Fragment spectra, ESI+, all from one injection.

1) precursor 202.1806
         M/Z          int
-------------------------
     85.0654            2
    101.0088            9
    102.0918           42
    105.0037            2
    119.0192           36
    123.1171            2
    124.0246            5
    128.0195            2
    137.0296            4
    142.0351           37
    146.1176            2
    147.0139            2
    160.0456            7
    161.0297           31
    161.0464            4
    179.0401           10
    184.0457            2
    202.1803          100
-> Ion formula C11H24NO2+; adduct and structure open. Retention time: 28 s.

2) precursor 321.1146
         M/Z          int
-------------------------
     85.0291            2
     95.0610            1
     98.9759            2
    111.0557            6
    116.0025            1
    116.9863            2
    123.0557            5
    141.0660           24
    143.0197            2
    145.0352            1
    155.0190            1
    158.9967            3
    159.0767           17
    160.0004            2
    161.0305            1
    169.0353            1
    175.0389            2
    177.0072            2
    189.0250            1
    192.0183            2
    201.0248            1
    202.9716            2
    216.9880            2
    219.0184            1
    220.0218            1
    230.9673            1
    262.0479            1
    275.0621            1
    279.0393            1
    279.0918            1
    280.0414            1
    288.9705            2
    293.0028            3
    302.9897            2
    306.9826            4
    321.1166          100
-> Small ions: 111.0557 C5H7N2O+, 95.0610 C5H7N2+, 85.0291 C4H5O2+. Formula: undetermined. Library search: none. Retention time: 29 s.

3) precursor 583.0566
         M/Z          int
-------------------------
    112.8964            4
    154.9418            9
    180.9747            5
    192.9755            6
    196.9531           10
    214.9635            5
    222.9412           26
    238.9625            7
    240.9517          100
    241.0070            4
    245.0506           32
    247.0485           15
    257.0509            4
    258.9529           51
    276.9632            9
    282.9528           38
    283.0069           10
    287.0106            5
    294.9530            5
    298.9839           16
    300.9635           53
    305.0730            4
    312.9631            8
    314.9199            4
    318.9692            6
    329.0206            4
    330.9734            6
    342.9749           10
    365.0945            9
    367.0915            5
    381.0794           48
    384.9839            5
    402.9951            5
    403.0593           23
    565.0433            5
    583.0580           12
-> Reads as inorganic or metal-containing ion. Retention time: 28 s.

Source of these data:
Species: Psychotria insularum
Mass spectrometer: Q Exactive
Preparation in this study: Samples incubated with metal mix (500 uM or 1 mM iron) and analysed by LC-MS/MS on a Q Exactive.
Sample: treatment: metal mix with iron, 500 uM; dose: 500 uM; material: leaf extract
Data set: 10142020 Fe binding compounds
